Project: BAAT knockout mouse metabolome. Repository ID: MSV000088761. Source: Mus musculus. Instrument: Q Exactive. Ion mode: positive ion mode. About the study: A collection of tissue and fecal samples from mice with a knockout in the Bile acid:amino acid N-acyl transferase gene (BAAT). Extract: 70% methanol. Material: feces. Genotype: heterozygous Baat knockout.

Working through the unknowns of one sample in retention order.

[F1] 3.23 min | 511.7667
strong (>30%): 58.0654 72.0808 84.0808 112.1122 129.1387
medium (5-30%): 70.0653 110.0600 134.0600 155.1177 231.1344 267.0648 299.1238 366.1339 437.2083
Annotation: Fragments with one fitting formula: 155.1177 C8H15N2O+, 129.1387 C7H17N2+, 112.1122 C7H14N+, 110.0600 C6H8NO+, 84.0808 C5H10N+, 72.0808 C4H10N+, 70.0653 C4H8N+, 58.0654 C3H8N+.

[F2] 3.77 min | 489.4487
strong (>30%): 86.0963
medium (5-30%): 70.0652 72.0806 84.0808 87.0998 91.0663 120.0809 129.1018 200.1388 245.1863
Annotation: Fragments with one fitting formula: 129.1018 C6H13N2O+, 120.0809 C8H10N+, 86.0963 C5H12N+, 84.0808 C5H10N+, 72.0806 C4H10N+, 70.0652 C4H8N+.

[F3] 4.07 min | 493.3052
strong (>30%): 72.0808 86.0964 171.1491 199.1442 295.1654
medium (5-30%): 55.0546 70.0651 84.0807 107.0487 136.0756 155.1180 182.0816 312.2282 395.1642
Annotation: Fragments with one fitting formula: 171.1491 C9H19N2O+, 155.1180 C8H15N2O+, 136.0756 C8H10NO+, 107.0487 C7H7O+, 86.0964 C5H12N+, 84.0807 C5H10N+, 72.0808 C4H10N+, 70.0651 C4H8N+, 55.0546 C4H7+. Tentative formulas, best first: C30H41N2O4+ 0.35.
